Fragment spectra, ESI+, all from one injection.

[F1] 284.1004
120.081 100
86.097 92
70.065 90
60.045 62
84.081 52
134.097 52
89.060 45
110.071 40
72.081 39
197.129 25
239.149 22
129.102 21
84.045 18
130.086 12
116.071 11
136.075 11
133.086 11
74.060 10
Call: Fragments with one fitting formula: 134.097 C9H12N+, 130.086 C6H12NO2+, 129.102 C6H13N2O+, 120.081 C8H10N+, 116.071 C5H10NO2+, 110.071 C5H8N3+, 89.060 C4H9O2+, 86.097 C5H12N+, 84.081 C5H10N+, 84.045 C4H6NO+, 74.060 C3H8NO+, 72.081 C4H10N+, 70.065 C4H8N+, 60.045 C2H6NO+. Often a marker: 120.081 (phenylalanine immonium), 110.071 (histidine immonium), 89.060 (polyethylene glycol unit); isomers are possible. No formula scored well. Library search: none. It comes off at 1.8 min.

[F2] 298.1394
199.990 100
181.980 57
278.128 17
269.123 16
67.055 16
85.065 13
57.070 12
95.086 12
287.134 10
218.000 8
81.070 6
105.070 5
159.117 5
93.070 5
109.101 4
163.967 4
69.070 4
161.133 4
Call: Fragments with one fitting formula: 159.117 C12H15+, 105.070 C8H9+, 95.086 C7H11+, 85.065 C5H9O+, 81.070 C6H9+, 67.055 C5H7+, 57.070 C4H9+. No formula scored well. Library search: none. It comes off at 3.7 min.

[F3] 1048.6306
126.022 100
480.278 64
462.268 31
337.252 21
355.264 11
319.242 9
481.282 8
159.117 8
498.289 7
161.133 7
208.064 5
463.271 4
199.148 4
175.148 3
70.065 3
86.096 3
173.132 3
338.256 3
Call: Fragments with one fitting formula: 161.133 C12H17+, 159.117 C12H15+. No formula scored well. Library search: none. It comes off at 3.7 min.

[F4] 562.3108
86.097 100 C5H12N+
70.065 82 C4H8N+
72.081 39 C4H10N+
102.055 38 C4H8NO2+
171.077 29 C7H11N2O3+
129.102 27 C6H13N2O+
84.045 25 C4H6NO+
84.081 24 C5H10N+
300.119 23 C12H18N3O6+
120.081 19 C8H10N+
110.071 17 C5H8N3+
318.129 14 C12H20N3O7+
136.076 13 C8H10NO+
147.077 11 C5H11N2O3+
130.050 11 C5H8NO3+
104.053 11
215.139 10 C10H19N2O3+
74.060 10 C3H8NO+
Call: Ion formula probably C24H44N5O10+. Confidence 0.67. It comes off at 2.9 min.

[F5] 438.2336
70.065 100 C4H8N+
72.081 91 C4H10N+
86.097 86 C5H12N+
120.081 74 C8H10N+
84.081 67 C5H10N+
129.102 52 C6H13N2O+
438.233 45 C18H33N5NaO6+ (precursor)
84.045 36 C4H6NO+
110.071 27 C5H8N3+
102.055 25 C4H8NO2+
101.071 20 C4H9N2O+
74.060 18 C3H8NO+
60.045 17 C2H6NO+
201.123 15 C9H17N2O3+
156.077 10 C6H10N3O2+
130.050 8 C5H8NO3+
136.076 8 C8H10NO+
367.193 8
Call: C18H33N5NaO6+; most likely C18H33N5O6 as [M+Na]+. No structure assigned. Confidence 0.74. It comes off at 1.0 min.

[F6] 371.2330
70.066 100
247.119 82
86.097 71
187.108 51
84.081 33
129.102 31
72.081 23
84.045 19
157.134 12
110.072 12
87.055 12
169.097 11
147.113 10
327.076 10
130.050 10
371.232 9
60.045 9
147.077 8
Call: Formula candidates: C22H31N2O3+ (91% of fragment height). Top candidate: [M+H]+ of C22H30N2O3. If C22H31N2O3+: assigned ions: 187.108 C8H15N2O3+, 169.097 C8H13N2O2+, 157.134 C8H17N2O+, 147.113 C6H15N2O2+, 147.077 C5H11N2O3+, 130.050 C5H8NO3+, 129.102 C6H13N2O+, 87.055 C3H7N2O+, 86.097 C5H12N+, 84.081 C5H10N+, 84.045 C4H6NO+, 72.081 C4H10N+, 70.066 C4H8N+, 60.045 C2H6NO+. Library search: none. It comes off at 1.4 min.

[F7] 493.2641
86.097 100 C5H12N+
70.065 55 C4H8N+
493.264 53 C22H38N4NaO7+ (precursor)
72.081 37 C4H10N+
120.081 24 C8H10N+
84.081 22 C5H10N+
129.102 14 C6H13N2O+
110.071 13 C5H8N3+
84.044 13 C4H6NO+
396.210 12 C17H31N3NaO6+ (C5H7NO lost)
283.126 11
350.206 10 C16H29N3NaO4+
136.076 8 C8H10NO+
132.102 7 C6H14NO2+
102.055 7 C4H8NO2+
187.145 6
118.086 4
74.060 4
Call: C22H38N4NaO7+; most likely C22H38N4O7 as [M+Na]+. No structure assigned. This scan alone may not settle the call. Confidence 0.87. It comes off at 3.4 min.

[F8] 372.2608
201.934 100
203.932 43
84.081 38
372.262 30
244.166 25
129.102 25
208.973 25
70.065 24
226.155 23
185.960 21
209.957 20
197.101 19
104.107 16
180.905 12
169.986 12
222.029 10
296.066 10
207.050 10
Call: Fragments with one fitting formula: 104.107 C5H14NO+, 84.081 C5H10N+, 70.065 C4H8N+. Often a marker: 104.107 (choline), 84.081 (lysine or pipecolate immonium), 70.065 (proline immonium); isomers are possible. No formula scored well. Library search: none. It comes off at 0.2 min.

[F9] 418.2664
129.102 100 C6H13N2O+
418.269 81 C18H36N5O6+ (precursor)
84.081 72 C5H10N+
248.161 57 C10H22N3O4+
143.118 55 C7H15N2O+
147.113 52 C6H15N2O2+
72.081 50 C4H10N+
130.086 34 C6H12NO2+
70.065 28 C4H8N+
175.119 26 C6H15N4O2+
171.113 25 C8H15N2O2+
230.150 16 C10H20N3O3+
86.097 13 C5H12N+
126.022 12
137.046 12 C5H5N4O+
74.060 12 C3H8NO+
169.095 11 C6H11N5O+•
101.107 10 C5H13N2+
Call: Ion formula probably C18H36N5O6+. Confidence 0.59. It comes off at 0.3 min.

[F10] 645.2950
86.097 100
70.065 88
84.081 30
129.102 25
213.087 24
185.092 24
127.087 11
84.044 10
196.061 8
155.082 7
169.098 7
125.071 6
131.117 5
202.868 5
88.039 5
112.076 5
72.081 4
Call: Fragments with one fitting formula: 169.098 C8H13N2O2+, 155.082 C7H11N2O2+, 129.102 C6H13N2O+, 127.087 C6H11N2O+, 125.071 C6H9N2O+, 86.097 C5H12N+, 84.081 C5H10N+, 84.044 C4H6NO+, 70.065 C4H8N+. Often a marker: 86.097 (leucine or isoleucine immonium), 84.081 (lysine or pipecolate immonium), 70.065 (proline immonium); isomers are possible. No formula scored well. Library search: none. It comes off at 1.0 min.

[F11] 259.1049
86.097 100 C5H12N+
259.105 95 C12H16N2NaO3+ (precursor)
72.081 58 C4H10N+
84.081 51 C5H10N+
70.065 48 C4H8N+
120.081 43 C8H10N+
129.102 42 C6H13N2O+
146.081 23 C6H12NO3+
175.119 17
147.113 17
130.086 11 C6H12NO2+
84.044 10 C4H6NO+
110.072 9
173.129 8
172.953 8
87.100 7
60.045 6 C2H6NO+
69.070 5 C5H9+
Call: C12H16N2NaO3+; most likely C12H16N2O3 as [M+Na]+. No structure assigned. Another ion of the same compound would help confirm this. Confidence 0.75. It comes off at 1.4 min.

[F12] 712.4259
70.065 100 C4H8N+
86.097 57 C5H12N+
284.124 42 C12H18N3O5+
155.082 38 C7H11N2O2+
486.256 32 C21H36N5O8+
72.081 20 C4H10N+
84.081 17 C5H10N+
129.102 15 C6H13N2O+
110.071 15 C5H8N3+
397.209 14 C18H29N4O6+
84.045 13 C4H6NO+
120.081 11 C8H10N+
127.087 9 C6H11N2O+
102.055 9 C4H8NO2+
136.076 8 C8H10NO+
197.128 7 C10H17N2O2+
256.129 6 C11H18N3O4+
487.258 6
Call: C33H58N7O10+; most likely C33H57N7O10 as [M+H]+. No structure assigned. Confidence 0.84. It comes off at 3.1 min.

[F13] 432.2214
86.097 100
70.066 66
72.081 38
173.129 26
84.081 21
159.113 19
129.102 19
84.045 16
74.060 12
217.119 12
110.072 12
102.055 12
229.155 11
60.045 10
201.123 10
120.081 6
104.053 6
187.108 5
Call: Fragments with one fitting formula: 159.113 C7H15N2O2+, 120.081 C8H10N+, 110.072 C5H8N3+, 102.055 C4H8NO2+, 86.097 C5H12N+, 84.081 C5H10N+, 84.045 C4H6NO+, 74.060 C3H8NO+, 72.081 C4H10N+, 70.066 C4H8N+, 60.045 C2H6NO+. Often a marker: 86.097 (leucine or isoleucine immonium), 84.081 (lysine or pipecolate immonium), 84.045 (glutamate or glutamine fragment); isomers are possible. No formula scored well. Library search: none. It comes off at 1.5 min.

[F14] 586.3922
129.102 100 C6H13N2O+
70.065 74 C4H8N+
86.097 67 C5H12N+
72.081 52 C4H10N+
228.134 52 C10H18N3O3+
171.113 46 C8H15N2O2+
143.118 45 C7H15N2O+
110.071 34 C5H8N3+
260.197 33 C12H26N3O3+
147.113 33 C6H15N2O2+
586.392 30 C27H52N7O7+ (precursor)
84.081 28 C5H10N+
130.087 26 C6H12NO2+
299.208 22 C14H27N4O3+
120.081 20 C8H10N+
84.045 11 C4H6NO+
327.202 10 C15H27N4O4+
136.076 10 C8H10NO+
Call: Tentatively CCC(C)C(NC(=O)C(CC(C)C)NC(=O)CNC(=O)C(N)C(C)C)C(=O)NCC(=O)NC(CCCCN)C(=O)O or a related isomer (C27H51N7O7, [M+H]+). Confidence 0.51. It comes off at 1.9 min.

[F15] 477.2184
70.066 100 C4H8N+
86.097 91 C5H12N+
72.081 62 C4H10N+
189.087 37 C7H13N2O4+
84.044 35 C4H6NO+
84.081 34 C5H10N+
217.082 34 C8H13N2O5+
243.135 33 C11H19N2O4+
129.102 33 C6H13N2O+
102.055 30 C4H8NO2+
74.060 29 C3H8NO+
159.077 25 C6H11N2O3+
110.071 23 C5H8N3+
60.045 20 C2H6NO+
197.129 17 C10H17N2O2+
132.103 16 C6H14NO2+
120.081 12 C8H10N+
171.076 12 C7H11N2O3+
Call: Ion formula probably C19H33N4O10+. This spectrum alone may not be enough to confirm it. Confidence 0.66. It comes off at 1.2 min.
